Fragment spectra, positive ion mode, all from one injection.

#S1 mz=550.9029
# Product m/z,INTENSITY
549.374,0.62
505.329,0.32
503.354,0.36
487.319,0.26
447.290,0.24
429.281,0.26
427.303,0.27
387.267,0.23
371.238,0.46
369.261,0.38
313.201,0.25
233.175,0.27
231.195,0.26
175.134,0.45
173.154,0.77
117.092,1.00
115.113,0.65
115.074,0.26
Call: Low-mass fragments fit 117.092 C6H13O2+, 115.113 C7H15O+. Formula: undetermined. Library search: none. tR 488 s.

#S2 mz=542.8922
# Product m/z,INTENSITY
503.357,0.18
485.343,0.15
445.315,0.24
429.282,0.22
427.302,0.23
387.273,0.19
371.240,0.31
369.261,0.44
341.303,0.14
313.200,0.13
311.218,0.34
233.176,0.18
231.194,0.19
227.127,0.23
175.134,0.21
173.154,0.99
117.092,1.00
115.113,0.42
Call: Low-mass fragments fit 173.154 C10H21O2+, 117.092 C6H13O2+. Formula: undetermined. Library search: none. tR 492 s.

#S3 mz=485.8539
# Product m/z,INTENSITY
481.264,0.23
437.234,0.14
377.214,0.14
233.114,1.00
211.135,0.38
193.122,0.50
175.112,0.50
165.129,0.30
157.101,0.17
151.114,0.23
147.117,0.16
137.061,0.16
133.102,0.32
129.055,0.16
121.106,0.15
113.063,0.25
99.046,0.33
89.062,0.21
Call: Low-mass fragments fit 157.101 C12H13+, 147.117 C11H15+. Formula: undetermined. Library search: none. tR 495 s.

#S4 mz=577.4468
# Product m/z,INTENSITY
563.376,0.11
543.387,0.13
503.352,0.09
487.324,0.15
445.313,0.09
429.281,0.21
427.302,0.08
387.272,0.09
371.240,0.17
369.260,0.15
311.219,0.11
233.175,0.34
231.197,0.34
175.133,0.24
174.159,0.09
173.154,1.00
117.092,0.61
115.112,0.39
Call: Ion formula probably C35H61O6+. A better scan would help confirm this. tR 499 s.

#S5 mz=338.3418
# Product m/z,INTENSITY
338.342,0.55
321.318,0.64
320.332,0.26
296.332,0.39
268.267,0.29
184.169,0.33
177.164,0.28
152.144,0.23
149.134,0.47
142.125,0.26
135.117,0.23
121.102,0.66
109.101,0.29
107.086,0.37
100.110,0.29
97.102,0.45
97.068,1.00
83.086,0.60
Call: Ion formula probably C22H44NO+. tR 500 s.

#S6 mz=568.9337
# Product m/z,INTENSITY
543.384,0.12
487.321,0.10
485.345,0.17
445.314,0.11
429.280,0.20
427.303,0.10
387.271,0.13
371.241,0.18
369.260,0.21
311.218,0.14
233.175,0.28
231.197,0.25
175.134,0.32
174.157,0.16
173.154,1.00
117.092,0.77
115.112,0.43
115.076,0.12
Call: Low-mass fragments fit 173.154 C10H21O2+, 117.092 C6H13O2+, 115.112 C7H15O+, 115.076 C6H11O2+. Formula: undetermined. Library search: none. tR 500 s.

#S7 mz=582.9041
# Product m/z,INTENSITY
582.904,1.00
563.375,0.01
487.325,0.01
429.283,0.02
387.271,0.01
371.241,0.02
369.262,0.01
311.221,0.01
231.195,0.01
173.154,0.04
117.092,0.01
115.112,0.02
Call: Low-mass fragments fit 173.154 C10H21O2+, 115.112 C7H15O+. Formula: undetermined. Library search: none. tR 502 s.

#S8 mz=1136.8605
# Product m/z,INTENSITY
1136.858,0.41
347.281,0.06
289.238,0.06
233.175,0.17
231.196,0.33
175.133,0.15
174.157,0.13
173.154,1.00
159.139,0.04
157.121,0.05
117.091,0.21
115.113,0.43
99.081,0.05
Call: Low-mass fragments fit 173.154 C10H21O2+, 115.113 C7H15O+. Formula: undetermined. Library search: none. tR 505 s.

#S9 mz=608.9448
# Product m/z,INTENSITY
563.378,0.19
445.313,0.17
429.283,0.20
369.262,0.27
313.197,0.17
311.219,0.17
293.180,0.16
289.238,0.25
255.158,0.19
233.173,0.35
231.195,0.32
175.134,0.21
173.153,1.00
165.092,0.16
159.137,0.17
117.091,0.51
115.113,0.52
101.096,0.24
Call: Low-mass fragments fit 117.091 C6H13O2+, 101.096 C6H13O+. Formula: undetermined. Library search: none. tR 506 s.

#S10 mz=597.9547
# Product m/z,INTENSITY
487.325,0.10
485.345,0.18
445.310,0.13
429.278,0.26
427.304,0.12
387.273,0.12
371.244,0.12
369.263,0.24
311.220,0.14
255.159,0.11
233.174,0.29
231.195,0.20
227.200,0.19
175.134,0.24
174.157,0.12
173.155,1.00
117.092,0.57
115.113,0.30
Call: Low-mass fragments fit 173.155 C10H21O2+, 115.113 C7H15O+. Formula: undetermined. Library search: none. tR 508 s.

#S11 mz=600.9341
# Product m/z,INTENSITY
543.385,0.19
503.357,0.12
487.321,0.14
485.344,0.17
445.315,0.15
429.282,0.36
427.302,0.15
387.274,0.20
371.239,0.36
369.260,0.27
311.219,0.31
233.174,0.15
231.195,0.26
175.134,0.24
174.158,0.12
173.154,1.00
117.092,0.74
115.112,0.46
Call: Low-mass fragments fit 173.154 C10H21O2+, 117.092 C6H13O2+. Formula: undetermined. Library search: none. tR 509 s.

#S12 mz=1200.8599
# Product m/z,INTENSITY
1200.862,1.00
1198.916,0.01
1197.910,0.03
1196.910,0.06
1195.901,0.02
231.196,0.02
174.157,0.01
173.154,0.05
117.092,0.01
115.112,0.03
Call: Low-mass fragments fit 173.154 C10H21O2+, 115.112 C7H15O+. Formula: undetermined. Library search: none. tR 510 s.

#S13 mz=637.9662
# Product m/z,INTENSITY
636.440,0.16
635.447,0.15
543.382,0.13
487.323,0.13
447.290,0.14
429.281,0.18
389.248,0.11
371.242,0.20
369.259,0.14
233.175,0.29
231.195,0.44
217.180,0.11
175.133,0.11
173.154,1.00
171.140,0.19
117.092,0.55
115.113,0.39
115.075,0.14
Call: Low-mass fragments fit 117.092 C6H13O2+. Formula: undetermined. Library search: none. tR 515 s.

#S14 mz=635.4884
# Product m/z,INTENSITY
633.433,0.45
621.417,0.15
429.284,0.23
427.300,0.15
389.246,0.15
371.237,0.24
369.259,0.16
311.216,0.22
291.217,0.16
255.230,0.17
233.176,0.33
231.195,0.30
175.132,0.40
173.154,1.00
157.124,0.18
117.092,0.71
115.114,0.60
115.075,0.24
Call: Ion formula probably C38H67O7+. A better scan would help confirm this. tR 516 s.

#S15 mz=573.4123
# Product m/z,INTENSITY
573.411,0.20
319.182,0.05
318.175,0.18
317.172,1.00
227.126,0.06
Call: Ion C33H58NaO6+, likely [M+Na]+ of C33H58O6; structure open. Confidence 0.87. tR 516 s.
Fragment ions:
227.126: C10H20NaO4+
317.172: C17H26NaO4+
573.411: C33H58NaO6+ precursor

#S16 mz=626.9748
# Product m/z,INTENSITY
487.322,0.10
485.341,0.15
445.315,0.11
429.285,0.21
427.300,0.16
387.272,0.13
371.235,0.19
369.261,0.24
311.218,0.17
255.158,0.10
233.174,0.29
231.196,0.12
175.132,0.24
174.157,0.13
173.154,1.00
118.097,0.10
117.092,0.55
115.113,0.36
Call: Low-mass fragments fit 115.113 C7H15O+. Formula: undetermined. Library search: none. tR 517 s.

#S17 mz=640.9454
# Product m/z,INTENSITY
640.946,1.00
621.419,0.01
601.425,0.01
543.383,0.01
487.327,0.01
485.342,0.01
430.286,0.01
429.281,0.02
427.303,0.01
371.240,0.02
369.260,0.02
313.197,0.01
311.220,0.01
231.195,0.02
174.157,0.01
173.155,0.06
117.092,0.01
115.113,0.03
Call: Low-mass fragments fit 173.155 C10H21O2+, 117.092 C6H13O2+. Formula: undetermined. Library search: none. tR 518 s.

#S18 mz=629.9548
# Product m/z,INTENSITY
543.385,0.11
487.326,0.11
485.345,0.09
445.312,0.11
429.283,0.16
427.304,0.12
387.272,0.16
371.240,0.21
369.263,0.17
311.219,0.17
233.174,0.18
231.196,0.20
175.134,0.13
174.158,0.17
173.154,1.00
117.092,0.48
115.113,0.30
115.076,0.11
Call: Low-mass fragments fit 173.154 C10H21O2+, 115.113 C7H15O+, 115.076 C6H11O2+. Formula: undetermined. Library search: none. tR 519 s.

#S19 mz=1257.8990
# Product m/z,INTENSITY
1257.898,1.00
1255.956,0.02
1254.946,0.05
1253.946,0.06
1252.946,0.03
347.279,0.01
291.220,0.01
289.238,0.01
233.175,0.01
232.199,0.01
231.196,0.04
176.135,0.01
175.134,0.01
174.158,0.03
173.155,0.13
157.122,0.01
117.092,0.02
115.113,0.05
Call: Low-mass fragments fit 173.155 C10H21O2+, 117.092 C6H13O2+, 115.113 C7H15O+. Formula: undetermined. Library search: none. tR 519 s.

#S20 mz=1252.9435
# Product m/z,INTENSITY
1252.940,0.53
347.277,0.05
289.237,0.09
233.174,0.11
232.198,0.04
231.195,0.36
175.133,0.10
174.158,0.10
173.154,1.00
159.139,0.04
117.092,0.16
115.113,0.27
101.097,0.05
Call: Low-mass fragments fit 117.092 C6H13O2+, 115.113 C7H15O+. Formula: undetermined. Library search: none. tR 519 s.

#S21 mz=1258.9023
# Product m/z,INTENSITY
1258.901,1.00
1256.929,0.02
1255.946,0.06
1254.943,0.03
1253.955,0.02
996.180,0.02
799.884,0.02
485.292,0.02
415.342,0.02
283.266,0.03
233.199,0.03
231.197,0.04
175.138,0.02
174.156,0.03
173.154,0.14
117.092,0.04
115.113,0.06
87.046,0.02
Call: Low-mass fragments fit 173.154 C10H21O2+, 115.113 C7H15O+. Formula: undetermined. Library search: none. tR 524 s.

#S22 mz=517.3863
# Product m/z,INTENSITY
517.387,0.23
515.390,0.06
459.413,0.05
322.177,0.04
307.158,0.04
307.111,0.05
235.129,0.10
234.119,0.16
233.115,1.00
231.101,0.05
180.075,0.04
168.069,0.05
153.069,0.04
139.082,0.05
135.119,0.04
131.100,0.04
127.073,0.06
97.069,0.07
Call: Ion C30H54NaO5+, likely [M+Na]+ of C30H54O5; structure open. A better scan would help confirm this. Confidence 0.82. tR 524 s.
Fragment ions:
127.073: C5H12NaO2+
153.069: C12H9+
233.115: C12H18NaO3+
517.387: C30H54NaO5+ precursor

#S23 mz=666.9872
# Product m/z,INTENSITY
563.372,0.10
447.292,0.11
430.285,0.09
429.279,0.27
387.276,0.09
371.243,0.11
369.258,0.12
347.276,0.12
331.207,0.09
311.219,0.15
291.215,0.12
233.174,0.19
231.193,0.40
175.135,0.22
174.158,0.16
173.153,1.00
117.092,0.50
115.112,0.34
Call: Low-mass fragments fit 117.092 C6H13O2+, 115.112 C7H15O+. Formula: undetermined. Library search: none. tR 525 s.

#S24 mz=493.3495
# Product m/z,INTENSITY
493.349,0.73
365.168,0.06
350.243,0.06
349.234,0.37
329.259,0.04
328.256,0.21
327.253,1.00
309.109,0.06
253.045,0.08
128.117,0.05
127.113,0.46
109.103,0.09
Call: Ion formula probably C27H50NaO6+. tR 525 s.
Fragment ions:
349.234: C19H34NaO4+
493.349: C27H50NaO6+ precursor

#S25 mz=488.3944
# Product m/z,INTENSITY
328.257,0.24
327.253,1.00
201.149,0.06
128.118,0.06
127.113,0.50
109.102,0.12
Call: Ion formula probably C27H54NO6+. tR 525 s.
Fragment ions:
201.149: C11H21O3+
327.253: C19H35O4+

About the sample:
Species: Homo sapiens
Instrument: maXis
Study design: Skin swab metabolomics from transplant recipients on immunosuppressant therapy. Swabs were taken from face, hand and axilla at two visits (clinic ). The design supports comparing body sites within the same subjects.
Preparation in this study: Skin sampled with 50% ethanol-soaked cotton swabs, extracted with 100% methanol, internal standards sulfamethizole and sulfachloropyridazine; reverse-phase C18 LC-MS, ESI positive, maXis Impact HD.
Sample metadata: clinical group: transplant recipients, chronic illness; side: Left; treatment: immunosuppressant therapy after organ transplant; method: reverse phase C18, ESI positive, maXis Impact HD; material: hand skin swab; extract: methanol 100%; time: clinic visit
Title: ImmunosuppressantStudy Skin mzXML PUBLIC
